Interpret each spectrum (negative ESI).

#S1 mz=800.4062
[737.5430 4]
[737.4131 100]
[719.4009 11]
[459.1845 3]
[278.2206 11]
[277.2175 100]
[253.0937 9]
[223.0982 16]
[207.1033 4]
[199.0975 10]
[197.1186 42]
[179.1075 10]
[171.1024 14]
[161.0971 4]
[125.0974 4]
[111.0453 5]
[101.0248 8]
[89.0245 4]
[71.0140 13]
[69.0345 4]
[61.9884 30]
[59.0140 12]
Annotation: Fragments with one fitting formula: 101.0248 C4H5O3-, 71.0140 C3H3O2-, 59.0140 C2H3O2-. Collision energy 27.5.

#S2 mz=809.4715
[588.4022 2]
[587.3967 100] C35H55O7-
[392.7096 1]
[341.7995 1]
[209.1180 2]
[196.0114 1]
[191.0567 1]
[121.0295 6] C7H5O2-
[116.9289 2]
[102.9820 1]
[98.0557 1]
[78.9422 1]
[71.0139 2]
[61.9883 1]
[59.0139 25] C2H3O2-
Annotation: Best ion formula, uncertain: C43H69O14-. Class: Prenol lipids. Collision energy 27.5.

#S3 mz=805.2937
[643.2406 22] C33H39O13-
[595.2192 37] C32H35O11-
[417.1563 38] C22H25O8-
[387.1051 8]
[225.0770 37] C11H13O5-
[220.0742 6]
[210.0539 11] C10H10O5-•
[205.0506 8] C11H9O4-
[195.0665 69] C10H11O4-
[194.0590 5]
[191.0564 10] C7H11O6-
[181.0508 42] C9H9O4-
[180.0429 59] C9H8O4-•
[179.0351 25] C9H7O4-
[167.0352 5] C8H7O4-
[166.0272 42] C8H6O4-•
[165.0555 6] C9H9O3-
[165.0193 100] C8H5O4-
[151.0402 6] C8H7O3-
[151.0037 11]
[137.0244 30] C7H5O3-
[109.0296 6] C6H5O2-
Annotation: Tentatively COc1cc(C(O)C(CO)Oc2c(OC)cc(C3OCC4C(c5cc(OC)c(OC6OC(CO)C(O)C(O)C6O)c(OC)c5)OCC34)cc2OC)cc(OC)c1O or a related isomer (C39H50O18, [M-H]-). Class: Lignan glycosides. Collision energy 27.5.

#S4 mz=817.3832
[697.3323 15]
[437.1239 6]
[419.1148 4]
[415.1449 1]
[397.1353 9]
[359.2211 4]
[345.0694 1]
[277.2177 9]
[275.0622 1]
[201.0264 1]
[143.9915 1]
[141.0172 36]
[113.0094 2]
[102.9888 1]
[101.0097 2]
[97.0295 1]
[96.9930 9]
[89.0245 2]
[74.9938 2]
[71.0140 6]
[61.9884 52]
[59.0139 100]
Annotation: Fragments with one fitting formula: 71.0140 C3H3O2-, 59.0139 C2H3O2-. Collision energy 27.5.

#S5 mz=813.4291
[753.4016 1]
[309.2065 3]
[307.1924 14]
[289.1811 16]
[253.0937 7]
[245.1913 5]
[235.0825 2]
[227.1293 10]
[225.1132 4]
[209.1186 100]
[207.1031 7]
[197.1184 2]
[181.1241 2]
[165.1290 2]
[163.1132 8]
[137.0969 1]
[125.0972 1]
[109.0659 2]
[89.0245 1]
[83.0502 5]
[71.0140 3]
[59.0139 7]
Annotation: Fragments with one fitting formula: 163.1132 C11H15O-, 83.0502 C5H7O-, 59.0139 C2H3O2-. Collision energy 27.5.

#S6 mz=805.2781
[447.1513 11] C19H27O12-
[357.1201 9] C16H21O9-
[325.1153 8] C12H21O10-
[195.0666 2]
[191.0563 3]
[181.0723 3]
[179.0563 2]
[177.0559 100] C10H9O3-
[163.0402 4] C9H7O3-
[162.0324 77] C9H6O3-•
[149.0066 4]
[135.0454 19] C8H7O2-
[121.0296 29] C7H5O2-
[119.0350 7] C4H7O4-
[113.0247 7] C5H5O3-
[107.0505 3]
[101.0244 11] C4H5O3-
[89.0244 17] C3H5O3-
[85.0296 6] C4H5O2-
[73.0295 2]
[71.0138 19] C3H3O2-
[59.0139 34] C2H3O2-
Annotation: Best ion formula, uncertain: C35H49O21-. Collision energy 27.5.

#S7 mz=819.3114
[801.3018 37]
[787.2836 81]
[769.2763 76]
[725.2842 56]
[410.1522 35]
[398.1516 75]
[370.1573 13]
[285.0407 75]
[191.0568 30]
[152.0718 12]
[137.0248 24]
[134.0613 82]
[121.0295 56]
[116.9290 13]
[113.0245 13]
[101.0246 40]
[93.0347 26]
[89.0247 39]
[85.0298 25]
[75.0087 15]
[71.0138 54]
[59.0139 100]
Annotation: Neutral losses: H2O to 801.3018. Fragments with one fitting formula: 152.0718 C8H10NO2-, 113.0245 C5H5O3-, 101.0246 C4H5O3-, 93.0347 C6H5O-, 89.0247 C3H5O3-, 85.0298 C4H5O2-, 75.0087 C2H3O3-, 71.0138 C3H3O2-, 59.0139 C2H3O2-. Collision energy 27.5.

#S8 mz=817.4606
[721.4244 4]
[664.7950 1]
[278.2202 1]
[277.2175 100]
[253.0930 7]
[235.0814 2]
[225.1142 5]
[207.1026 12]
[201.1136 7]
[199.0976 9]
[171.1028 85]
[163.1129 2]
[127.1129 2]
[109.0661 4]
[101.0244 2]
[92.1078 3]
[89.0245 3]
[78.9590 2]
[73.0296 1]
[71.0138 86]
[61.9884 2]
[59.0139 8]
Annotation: Fragments with one fitting formula: 171.1028 C9H15O3-, 71.0138 C3H3O2-, 59.0139 C2H3O2-. Collision energy 27.5.

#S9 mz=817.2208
[448.0985 2]
[447.0940 100] C21H19O11-
[327.0520 2]
[285.0407 26] C15H9O6-
[284.0329 87] C15H8O6-•
[257.0466 1]
[256.0374 7]
[255.0301 91]
[229.0510 3]
[228.0394 1]
[227.0353 70] C13H7O4-
[211.0399 1]
[178.9990 1]
[163.0039 1]
[151.0038 3]
[113.0246 1]
[107.0142 1]
[101.0243 4]
[83.0139 1]
[73.0294 5] C3H5O2-
[59.0139 11] C2H3O2-
Annotation: Likely formula C38H42O20 ([M-H]-, ion C38H41O20-). Collision energy 27.5.

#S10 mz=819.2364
[420.1016 1]
[419.0991 55] C20H19O10-
[399.1303 41] C18H23O10-
[163.0403 6] C9H7O3-
[153.0196 16] C7H5O4-
[152.0118 58] C7H4O4-•
[151.0404 2]
[135.0454 42] C8H7O2-
[123.0453 1]
[121.0296 49] C7H5O2-
[109.0297 17] C6H5O2-
[108.0219 100] C6H4O2-•
[101.0246 1]
[89.0246 1]
[71.0138 4] C3H3O2-
[59.0138 4]
Annotation: Best ion formula, uncertain: C38H43O20-. Collision energy 27.5.

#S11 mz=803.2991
[415.1288 2]
[401.1479 19]
[387.1678 7] C18H27O9-
[387.1289 5] C17H23O10-
[293.0882 4] C11H17O9-
[269.1034 21] C13H17O6-
[191.0564 2]
[161.0456 9] C6H9O5-
[149.0458 4]
[135.0453 7] C8H7O2-
[131.0354 2]
[125.0243 2]
[121.0295 100] C7H5O2-
[113.0245 9] C5H5O3-
[101.0244 18] C4H5O3-
[99.0087 3]
[89.0244 13] C3H5O3-
[85.0296 11] C4H5O2-
[83.0140 4]
[73.0295 8] C3H5O2-
[71.0138 23] C3H3O2-
[59.0139 21] C2H3O2-
Annotation: Best ion formula, uncertain: C36H51O20-. Collision energy 27.5.

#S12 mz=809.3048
[713.2628 7] C40H41O12- (loss of C2H8O4)
[613.2316 4]
[565.2085 15] C31H33O10-
[417.1559 5] C22H25O8-
[195.0665 30] C10H11O4-
[181.0509 7] C9H9O4-
[180.0432 7]
[179.0718 4] C10H11O3-
[166.0272 6]
[165.0558 81] C9H9O3-
[164.0482 8]
[151.0405 11] C8H7O3-
[150.0324 100] C8H6O3-•
[149.0604 3]
[149.0246 33] C8H5O3-
[137.0247 8] C7H5O3-
[136.0167 6]
[134.0378 4]
[122.0375 15] C7H6O2-•
[121.0296 8] C7H5O2-
[109.0297 3]
[93.0346 5] C6H5O-
Annotation: Tentatively COc1cc(C(O)C(CO)Oc2c(OC)cc(C3OCC4C(c5cc(OC)c(OC(CO)C(O)c6ccc(O)c(OC)c6)c(OC)c5)OCC34)cc2OC)ccc1O or a related isomer (C42H50O16, [M-H]-). Collision energy 27.5.
Ranked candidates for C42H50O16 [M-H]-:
  COc1cc(C(O)C(CO)Oc2c(OC)cc(C3OCC4C(c5cc(OC)c(OC(CO)C(O)c6ccc(O)c(OC)c6)c(OC)c5)OCC34)cc2OC)ccc1O, p=0.17
  COc1cc(C(O)C(CO)Oc2ccc(C(O)C(CO)Oc3c(OC)cc(C4OCC5C(c6cc(OC)c(O)c(OC)c6)OCC45)cc3OC)cc2OC)ccc1O, p=0.08
  COc1cc(C(O)C(CO)Oc2c(OC)cc(C3OCC4C(c5cc(OC)c(OC(CO)C(O)c6cccc(O)c6OC)c(OC)c5)OCC34)cc2OC)ccc1O, p=0.03
  something else, p=0.72

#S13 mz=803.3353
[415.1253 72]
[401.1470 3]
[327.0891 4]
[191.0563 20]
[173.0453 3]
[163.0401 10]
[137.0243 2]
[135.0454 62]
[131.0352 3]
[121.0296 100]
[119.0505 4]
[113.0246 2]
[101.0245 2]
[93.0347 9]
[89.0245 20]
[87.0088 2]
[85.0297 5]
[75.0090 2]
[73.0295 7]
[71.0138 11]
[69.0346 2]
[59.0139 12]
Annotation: Fragments with one fitting formula: 93.0347 C6H5O-, 89.0245 C3H5O3-, 85.0297 C4H5O2-, 73.0295 C3H5O2-, 71.0138 C3H3O2-, 59.0139 C2H3O2-. Collision energy 27.5.

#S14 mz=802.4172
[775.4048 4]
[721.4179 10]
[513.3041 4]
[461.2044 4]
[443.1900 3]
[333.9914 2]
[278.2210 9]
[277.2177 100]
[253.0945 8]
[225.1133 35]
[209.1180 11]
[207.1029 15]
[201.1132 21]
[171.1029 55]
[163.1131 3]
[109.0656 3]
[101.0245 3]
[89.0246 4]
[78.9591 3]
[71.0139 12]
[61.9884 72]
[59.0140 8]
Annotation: Fragments with one fitting formula: 171.1029 C9H15O3-, 71.0139 C3H3O2-, 59.0140 C2H3O2-. Collision energy 27.5.

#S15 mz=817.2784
[415.1243 48] C18H23O11-
[401.1455 4] C18H25O10-
[223.0618 1]
[191.0560 2]
[163.0401 7] C9H7O3-
[149.0459 2]
[135.0453 72] C8H7O2-
[131.0351 1]
[121.0296 100] C7H5O2-
[119.0347 1]
[113.0244 2]
[101.0245 4] C4H5O3-
[99.0089 2]
[89.0244 8] C3H5O3-
[85.0295 3]
[73.0297 2]
[71.0139 10] C3H3O2-
[69.0346 4]
[59.0139 12] C2H3O2-
Annotation: Best ion formula, uncertain: C36H49O21-. Collision energy 27.5.

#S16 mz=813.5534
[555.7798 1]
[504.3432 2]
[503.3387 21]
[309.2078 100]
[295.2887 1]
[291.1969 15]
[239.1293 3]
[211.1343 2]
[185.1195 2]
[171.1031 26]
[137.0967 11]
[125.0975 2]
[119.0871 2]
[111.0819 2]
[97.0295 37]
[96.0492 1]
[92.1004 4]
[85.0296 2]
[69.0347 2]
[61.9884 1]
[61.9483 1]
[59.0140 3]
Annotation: Fragments with one fitting formula: 171.1031 C9H15O3-, 97.0295 C5H5O2-. Collision energy 27.5.

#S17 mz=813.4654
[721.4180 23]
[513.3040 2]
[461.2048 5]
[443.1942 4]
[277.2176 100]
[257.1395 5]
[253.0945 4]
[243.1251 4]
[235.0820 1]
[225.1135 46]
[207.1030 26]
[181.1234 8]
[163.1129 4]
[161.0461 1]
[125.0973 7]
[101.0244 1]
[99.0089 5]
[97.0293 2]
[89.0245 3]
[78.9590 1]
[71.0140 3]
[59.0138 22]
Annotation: Fragments with one fitting formula: 125.0973 C8H13O-, 59.0138 C2H3O2-. Collision energy 27.5.

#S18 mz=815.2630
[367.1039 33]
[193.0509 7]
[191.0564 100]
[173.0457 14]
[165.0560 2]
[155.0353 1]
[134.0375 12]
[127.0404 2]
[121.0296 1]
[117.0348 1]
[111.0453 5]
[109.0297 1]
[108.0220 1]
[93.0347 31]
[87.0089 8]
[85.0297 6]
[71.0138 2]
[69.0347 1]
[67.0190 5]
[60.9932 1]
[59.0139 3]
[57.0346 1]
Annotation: Fragments with one fitting formula: 111.0453 C6H7O2-, 93.0347 C6H5O-, 87.0089 C3H3O3-, 85.0297 C4H5O2-. Collision energy 27.5.

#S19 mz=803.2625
[415.1252 2]
[401.1552 2]
[387.1768 2]
[387.1255 4] C24H19O5-
[293.0883 5] C11H17O9-
[269.1034 3]
[191.0563 4] C7H11O6-
[173.0463 2]
[149.0457 5] C5H9O5-
[135.0454 7] C8H7O2-
[131.0353 2]
[125.0248 2]
[121.0296 100] C7H5O2-
[113.0247 2]
[101.0245 7] C4H5O3-
[99.0086 1]
[93.0345 1]
[89.0246 11] C3H5O3-
[85.0297 4]
[73.0295 2]
[71.0139 10] C3H3O2-
[59.0139 12] C2H3O2-
Annotation: Best ion formula, uncertain: C35H47O21-. Collision energy 27.5.

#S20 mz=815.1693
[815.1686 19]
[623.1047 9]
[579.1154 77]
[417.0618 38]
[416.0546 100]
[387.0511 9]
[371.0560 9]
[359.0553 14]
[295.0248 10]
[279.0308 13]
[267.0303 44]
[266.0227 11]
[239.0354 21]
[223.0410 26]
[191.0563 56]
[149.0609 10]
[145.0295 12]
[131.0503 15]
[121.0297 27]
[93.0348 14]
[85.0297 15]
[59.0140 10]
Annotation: Fragments with one fitting formula: 93.0348 C6H5O-, 85.0297 C4H5O2-, 59.0140 C2H3O2-. Collision energy 27.5.

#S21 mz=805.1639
[463.0895 72] C21H19O12-
[301.0358 30] C15H9O7-
[300.0280 100] C15H8O7-•
[297.0773 12] C17H13O5-
[271.0253 54]
[255.0302 25]
[254.0222 2]
[253.0873 39] C16H13O3-
[251.0720 4]
[243.0303 8] C13H7O5-
[235.0769 7] C16H11O2-
[191.0560 3]
[178.9987 5]
[163.0036 3]
[151.0039 10]
[147.0453 4] C9H7O2-
[146.0377 4]
[143.0504 15] C10H7O-
[121.0296 5] C7H5O2-
[109.0296 20] C6H5O2-
[93.0346 4]
[91.0189 4]
Annotation: Best ion formula, uncertain: C39H33O19-. Collision energy 27.5.

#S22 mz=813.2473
[441.1058 3]
[367.1040 36] C17H19O9-
[193.0508 9] C10H9O4-
[191.0564 100] C7H11O6-
[177.0403 2]
[173.0456 26] C7H9O5-
[163.0406 3]
[137.0245 2]
[134.0374 15] C8H6O2-•
[127.0403 1]
[121.0294 4] C7H5O2-
[119.0501 3]
[111.0453 7] C6H7O2-
[109.0297 2]
[93.0346 36] C6H5O-
[87.0088 7] C3H3O3-
[85.0296 7] C4H5O2-
[81.0348 1]
[71.0139 3]
[69.0348 2]
[67.0191 6] C4H3O-
[59.0139 7] C2H3O2-
Annotation: Best ion formula, uncertain: C36H45O21-. Collision energy 27.5.

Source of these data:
Species named by the depositors: Prunus persica
Instrument: Q Exactive
Study: Reference metabolome of Prunus persica, several tissues, redundant spectra removed
